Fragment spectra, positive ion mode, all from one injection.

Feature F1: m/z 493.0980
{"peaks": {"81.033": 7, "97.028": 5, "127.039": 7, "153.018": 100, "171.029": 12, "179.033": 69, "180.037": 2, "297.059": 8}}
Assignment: [M+H]+ of C22H20O13; a weak lead is O=C(OCC1OC(Oc2cc3ccc(=O)oc3cc2O)C(O)C(O)C1O)c1cc(O)c(O)c(O)c1 or something close to it. Confidence 0.51. Retention time: 513 s.
Assigned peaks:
- 81.033: C5H5O+
- 97.028: C5H5O2+
- 127.039: C6H7O3+
- 153.018: C7H5O4+
- 171.029: C7H7O5+
- 179.033: C9H7O4+
- 297.059: C13H13O8+ loss of C9H8O5
Structure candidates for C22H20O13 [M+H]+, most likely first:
- O=C(OCC1OC(Oc2cc(O)c3c(=O)ccoc3c2)C(O)C(O)C1O)c1cc(O)c(O)c(O)c1: 19%
- O=C(OCC1OC(Oc2cc3ccc(=O)oc3cc2O)C(O)C(O)C1O)c1cc(O)c(O)c(O)c1: 11%
- other: 70%

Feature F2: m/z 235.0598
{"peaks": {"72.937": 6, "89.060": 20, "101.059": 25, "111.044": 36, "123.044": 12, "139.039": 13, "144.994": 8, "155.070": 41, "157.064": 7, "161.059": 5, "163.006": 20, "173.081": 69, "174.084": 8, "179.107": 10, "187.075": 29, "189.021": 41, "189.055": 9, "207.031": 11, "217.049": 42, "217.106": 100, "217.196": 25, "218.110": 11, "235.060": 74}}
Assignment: C12H11O5+; most likely C12H10O5 as [M+H]+. No structure assigned. Retention time: 491 s.

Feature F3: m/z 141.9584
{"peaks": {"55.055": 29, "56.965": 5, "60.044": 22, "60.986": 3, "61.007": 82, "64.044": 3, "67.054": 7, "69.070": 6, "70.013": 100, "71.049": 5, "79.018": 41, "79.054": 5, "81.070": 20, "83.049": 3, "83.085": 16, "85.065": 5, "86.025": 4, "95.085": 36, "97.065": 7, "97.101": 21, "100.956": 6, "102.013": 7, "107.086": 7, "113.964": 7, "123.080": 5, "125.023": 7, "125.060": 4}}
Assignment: Probably not a sample metabolite as such: iron adduct ion, FeC3H4NO2+. This scan alone may not settle the call. Confidence 0.95. Retention time: 513 s.

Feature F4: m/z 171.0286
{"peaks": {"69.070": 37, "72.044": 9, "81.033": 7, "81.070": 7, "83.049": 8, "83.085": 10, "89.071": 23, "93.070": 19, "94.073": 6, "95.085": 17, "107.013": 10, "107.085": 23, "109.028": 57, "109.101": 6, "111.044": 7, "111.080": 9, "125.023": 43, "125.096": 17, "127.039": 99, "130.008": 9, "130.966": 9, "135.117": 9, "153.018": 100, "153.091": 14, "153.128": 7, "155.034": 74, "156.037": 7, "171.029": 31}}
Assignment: [M+H]+ of C7H6O5; a weak lead is Gallic acid, O=C(O)c1cc(O)c(O)c(O)c1 or something close to it. Confidence 0.51. Retention time: 509 s.
Assigned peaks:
- 81.033: C5H5O+ loss of C2H2O4
- 83.049: C5H7O+ loss of C2O4
- 109.028: C6H5O2+ loss of CH2O3
- 125.023: C6H5O3+ loss of CH2O2
- 127.039: C6H7O3+ loss of CO2
- 153.018: C7H5O4+ loss of H2O
- 171.029: C7H7O5+ precursor
Structure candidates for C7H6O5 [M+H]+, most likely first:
- Gallic acid, O=C(O)c1cc(O)c(O)c(O)c1: 9%
- 7-oxabicyclo[4.2.0]octa-1(6),2,4-triene-4,5,8,8-tetrol, Oc1ccc2c(c1O)OC2(O)O: 4%
- other: 87%

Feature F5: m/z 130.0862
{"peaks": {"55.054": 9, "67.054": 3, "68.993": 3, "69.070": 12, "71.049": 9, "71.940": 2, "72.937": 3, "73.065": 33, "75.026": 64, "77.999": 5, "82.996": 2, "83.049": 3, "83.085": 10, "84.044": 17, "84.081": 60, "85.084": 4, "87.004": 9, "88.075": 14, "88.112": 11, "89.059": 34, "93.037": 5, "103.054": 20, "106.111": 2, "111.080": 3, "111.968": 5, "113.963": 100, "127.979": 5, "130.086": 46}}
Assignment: Composition C6H12NO2+; not identified further. Retention time: 485 s.

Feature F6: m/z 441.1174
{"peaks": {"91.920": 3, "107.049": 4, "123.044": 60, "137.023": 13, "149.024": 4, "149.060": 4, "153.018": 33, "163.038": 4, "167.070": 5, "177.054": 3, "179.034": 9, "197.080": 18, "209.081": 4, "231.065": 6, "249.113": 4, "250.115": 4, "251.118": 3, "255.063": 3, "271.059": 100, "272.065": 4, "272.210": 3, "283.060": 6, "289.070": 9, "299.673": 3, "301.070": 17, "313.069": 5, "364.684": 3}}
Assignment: Ion formula probably C23H21O9+. Confidence 0.80. Retention time: 515 s.
Assigned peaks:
- 123.044: C7H7O2+
- 137.023: C7H5O3+
- 149.024: C8H5O3+
- 149.060: C9H9O2+
- 153.018: C7H5O4+
- 163.038: C9H7O3+
- 167.070: C9H11O3+
- 179.034: C9H7O4+
- 197.080: C10H13O4+
- 231.065: C13H11O4+
- 271.059: C15H11O5+ loss of C8H10O4
- 283.060: C16H11O5+ loss of C7H10O4
- 289.070: C15H13O6+ loss of C8H8O3
- 301.070: C16H13O6+ loss of C7H8O3
- 313.069: C17H13O6+ loss of C6H8O3

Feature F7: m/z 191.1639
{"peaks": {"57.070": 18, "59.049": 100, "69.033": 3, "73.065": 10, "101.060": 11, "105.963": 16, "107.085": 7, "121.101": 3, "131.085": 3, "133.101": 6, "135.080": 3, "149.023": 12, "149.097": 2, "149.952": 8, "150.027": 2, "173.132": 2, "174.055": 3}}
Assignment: C10H23O3+; most likely C10H22O3 as [M+H]+. No structure assigned. Confidence 0.89. Retention time: 514 s.
Assigned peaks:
- 57.070: C4H9+ loss of C6H14O3
- 59.049: C3H7O+ loss of C7H16O2
- 73.065: C4H9O+ loss of C6H14O2
- 101.060: C5H9O2+ loss of C5H14O
- 107.085: C8H11+ loss of C2H12O3
Structure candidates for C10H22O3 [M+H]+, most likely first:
- 1-(1-butoxypropan-2-yloxy)propan-2-ol, CCCCOCC(C)OCC(C)O: 20%
- 2-(2-butoxypropoxy)propan-1-ol, CCCCOC(C)COC(C)CO: 4%
- other: 76%

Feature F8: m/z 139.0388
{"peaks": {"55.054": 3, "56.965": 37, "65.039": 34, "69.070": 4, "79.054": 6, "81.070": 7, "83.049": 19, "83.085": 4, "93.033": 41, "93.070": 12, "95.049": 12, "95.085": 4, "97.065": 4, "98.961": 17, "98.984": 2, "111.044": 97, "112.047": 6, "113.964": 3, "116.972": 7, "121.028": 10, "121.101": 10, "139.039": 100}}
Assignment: [M+H]+ of C7H6O3; best candidate, uncertain: 3,4-Dihydroxybenzaldehyde, O=Cc1ccc(O)c(O)c1. Confidence 0.60. Retention time: 488 s.
Assigned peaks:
- 65.039: C5H5+ loss of C2H2O3
- 83.049: C5H7O+ loss of C2O2
- 93.033: C6H5O+ loss of CH2O2
- 95.049: C6H7O+ loss of CO2
- 111.044: C6H7O2+ loss of CO
- 121.028: C7H5O2+ loss of H2O
- 139.039: C7H7O3+ precursor
Structure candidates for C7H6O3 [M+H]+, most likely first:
- 3,4-Dihydroxybenzaldehyde, O=Cc1ccc(O)c(O)c1: 60%
- 2,3-Dihydroxybenzaldehyde, O=Cc1cccc(O)c1O: 6%
- 2,5-Dihydroxybenzaldehyde, O=Cc1cc(O)ccc1O: 4%
- other: 30%

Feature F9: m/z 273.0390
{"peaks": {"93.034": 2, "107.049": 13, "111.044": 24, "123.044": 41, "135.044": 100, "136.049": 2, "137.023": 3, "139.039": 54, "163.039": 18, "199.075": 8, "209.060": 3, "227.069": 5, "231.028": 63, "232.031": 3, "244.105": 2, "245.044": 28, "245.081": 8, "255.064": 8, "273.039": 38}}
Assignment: Ion formula probably C14H9O6+. Retention time: 500 s.

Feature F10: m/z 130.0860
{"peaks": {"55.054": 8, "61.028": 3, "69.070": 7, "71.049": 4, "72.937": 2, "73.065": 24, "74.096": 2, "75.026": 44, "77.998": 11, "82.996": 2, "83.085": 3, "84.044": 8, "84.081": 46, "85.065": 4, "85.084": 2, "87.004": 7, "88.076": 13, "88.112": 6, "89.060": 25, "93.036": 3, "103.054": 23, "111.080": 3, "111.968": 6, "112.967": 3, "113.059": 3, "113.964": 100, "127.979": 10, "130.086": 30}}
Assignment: C6H12NO2+; most likely C6H11NO2 as [M+H]+. No structure assigned. Retention time: 512 s.

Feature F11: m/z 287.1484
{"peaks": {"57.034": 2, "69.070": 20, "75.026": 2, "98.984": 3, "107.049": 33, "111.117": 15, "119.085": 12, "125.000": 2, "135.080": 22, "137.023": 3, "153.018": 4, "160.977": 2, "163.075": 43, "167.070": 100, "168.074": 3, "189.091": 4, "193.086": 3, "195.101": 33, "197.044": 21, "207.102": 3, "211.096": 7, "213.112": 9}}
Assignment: C14H23O6+; most likely C14H22O6 as [M+H]+. No structure assigned. Confidence 0.86. Retention time: 476 s.
Assigned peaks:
- 69.070: C5H9+
- 107.049: C7H7O+ loss of C7H16O5
- 111.117: C8H15+ loss of C6H8O6
- 119.085: C9H11+ loss of C5H12O6
- 135.080: C9H11O+ loss of C5H12O5
- 167.070: C9H11O3+ loss of C5H12O3
- 195.101: C11H15O3+ loss of C3H8O3
- 211.096: C11H15O4+ loss of C3H8O2
- 213.112: C11H17O4+ loss of C3H6O2
Structure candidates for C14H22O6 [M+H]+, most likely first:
- COc1cc(CCCO)cc(OC)c1OC(CO)CO: 22%
- other: 78%

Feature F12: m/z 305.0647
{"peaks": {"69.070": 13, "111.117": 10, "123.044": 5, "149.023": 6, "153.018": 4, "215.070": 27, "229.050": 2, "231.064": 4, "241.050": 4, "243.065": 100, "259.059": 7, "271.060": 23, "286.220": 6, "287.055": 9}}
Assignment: Ion formula probably C15H13O7+. This scan alone may not settle the call. Confidence 0.85. Retention time: 511 s.
Assigned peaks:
- 123.044: C7H7O2+ loss of C8H6O5
- 149.023: C8H5O3+ loss of C7H8O4
- 153.018: C7H5O4+ loss of C8H8O3
- 215.070: C13H11O3+ loss of C2H2O4
- 241.050: C14H9O4+ loss of CH2O2 + H2O
- 243.065: C14H11O4+ loss of CH2O3
- 259.059: C14H11O5+ loss of CH2O2
- 287.055: C15H11O6+ loss of H2O

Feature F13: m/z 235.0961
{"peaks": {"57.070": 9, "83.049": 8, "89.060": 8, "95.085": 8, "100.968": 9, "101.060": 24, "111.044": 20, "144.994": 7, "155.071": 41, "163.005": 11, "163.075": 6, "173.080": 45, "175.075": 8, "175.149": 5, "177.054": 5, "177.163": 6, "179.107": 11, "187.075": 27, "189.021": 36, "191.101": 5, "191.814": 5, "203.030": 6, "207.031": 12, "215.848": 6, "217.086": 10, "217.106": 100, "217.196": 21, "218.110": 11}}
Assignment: C13H15O4+; most likely C13H14O4 as [M+H]+. No structure assigned. Retention time: 480 s.

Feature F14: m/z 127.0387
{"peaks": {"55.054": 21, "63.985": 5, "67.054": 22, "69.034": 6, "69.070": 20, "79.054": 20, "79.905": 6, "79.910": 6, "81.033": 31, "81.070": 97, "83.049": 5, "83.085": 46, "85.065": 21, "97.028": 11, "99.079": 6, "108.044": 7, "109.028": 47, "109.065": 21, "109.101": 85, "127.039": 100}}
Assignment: Ion formula probably C6H7O3+. Possibly formed in the source. Much of the strong signal is not assigned to this ion. Retention time: 476 s.

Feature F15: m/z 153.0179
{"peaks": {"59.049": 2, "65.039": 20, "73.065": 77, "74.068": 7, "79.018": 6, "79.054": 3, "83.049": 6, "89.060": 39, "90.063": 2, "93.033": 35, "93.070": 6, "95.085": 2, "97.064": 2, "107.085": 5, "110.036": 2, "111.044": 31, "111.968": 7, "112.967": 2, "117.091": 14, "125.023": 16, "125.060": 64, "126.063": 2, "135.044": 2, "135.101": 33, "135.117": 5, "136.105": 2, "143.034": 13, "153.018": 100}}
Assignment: Ion formula probably C7H5O4+. Much of the strong signal is not assigned to this ion. Retention time: 510 s.

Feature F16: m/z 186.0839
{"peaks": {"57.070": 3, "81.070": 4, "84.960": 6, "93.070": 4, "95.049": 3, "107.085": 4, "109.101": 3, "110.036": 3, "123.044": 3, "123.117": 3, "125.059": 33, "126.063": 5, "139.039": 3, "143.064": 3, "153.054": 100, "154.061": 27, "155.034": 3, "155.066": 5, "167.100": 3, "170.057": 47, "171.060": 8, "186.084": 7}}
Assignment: Likely 3,4,5-Trimethoxyphenol, COc1cc(O)cc(OC)c1OC or a close isomer (C9H12O4, [M+H]+). The selected precursor is its M+1 isotope peak. Confidence 0.73. Retention time: 507 s.

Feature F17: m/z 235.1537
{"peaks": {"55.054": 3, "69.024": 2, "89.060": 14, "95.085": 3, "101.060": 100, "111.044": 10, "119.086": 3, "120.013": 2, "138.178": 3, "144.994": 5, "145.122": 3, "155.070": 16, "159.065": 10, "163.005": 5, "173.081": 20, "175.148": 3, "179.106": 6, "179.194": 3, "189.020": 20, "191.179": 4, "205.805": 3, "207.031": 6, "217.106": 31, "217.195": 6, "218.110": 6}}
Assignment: Ion formula probably C11H23O5+. Confidence 0.66. Retention time: 504 s.
Assigned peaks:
- 89.060: C4H9O2+ loss of C7H14O3
- 101.060: C5H9O2+ loss of C6H14O3
- 111.044: C6H7O2+ loss of C5H16O3
- 155.070: C8H11O3+ loss of C3H12O2
- 173.081: C8H13O4+ loss of C3H10O

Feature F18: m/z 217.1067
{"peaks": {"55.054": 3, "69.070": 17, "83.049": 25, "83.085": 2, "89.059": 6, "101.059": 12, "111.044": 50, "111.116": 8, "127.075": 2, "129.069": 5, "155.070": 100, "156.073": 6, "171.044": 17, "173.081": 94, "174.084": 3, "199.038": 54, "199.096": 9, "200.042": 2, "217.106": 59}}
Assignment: C10H17O5+; most likely C10H16O5 as [M+H]+. No structure assigned. Confidence 0.71. Retention time: 506 s.
Assigned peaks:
- 69.070: C5H9+ loss of C5H8O5
- 83.049: C5H7O+ loss of C5H10O4
- 89.059: C4H9O2+ loss of C6H8O3
- 101.059: C5H9O2+ loss of C5H8O3
- 111.044: C6H7O2+ loss of C4H10O3
- 111.116: C8H15+ loss of C2H2O5
- 155.070: C8H11O3+ loss of C2H6O2
- 173.081: C8H13O4+ loss of C2H4O
- 199.096: C10H15O4+ loss of H2O
- 217.106: C10H17O5+ precursor
Structure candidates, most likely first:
- Lactone G (AA-DEG), O=C1CCCCC(=O)OCCOCCO1 as [M+H]+: 30%
- bis(2-hydroxyethyl) hexanedioate, O=C(CCCCC(=O)OCCO)OCCO as [M+H-H2O]+: 10%
- 6-[2-(2-hydroxyethoxy)ethoxy]-6-oxohexanoic acid, O=C(O)CCCCC(=O)OCCOCCO as [M+H-H2O]+: 9%
- other: 51%

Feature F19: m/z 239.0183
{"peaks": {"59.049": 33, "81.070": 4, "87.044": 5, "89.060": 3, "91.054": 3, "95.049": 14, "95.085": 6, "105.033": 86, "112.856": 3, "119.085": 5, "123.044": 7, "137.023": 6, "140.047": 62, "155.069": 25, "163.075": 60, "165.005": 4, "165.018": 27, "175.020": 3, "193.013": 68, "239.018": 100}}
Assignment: C10H7O7+; most likely C10H6O7 as [M+H]+. No structure assigned. Retention time: 479 s.

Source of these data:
Listed for the study as a whole: Aspergillaceae sp., Meruliaceae sp.
Mass spectrometer: Q Exactive Plus
Study design: Thirty wood species were naturally inoculated, wetted and held at high humidity to study microbial growth. Ethanol swab extracts of the microbial growth (SE) and methanol/water extracts of unwetted wood shavings (WS) were analysed by LC-MS/MS to relate wood chemistry to microbial growth.
Extract: 50/50 methanol/water
Material: unwetted wood shavings
Study: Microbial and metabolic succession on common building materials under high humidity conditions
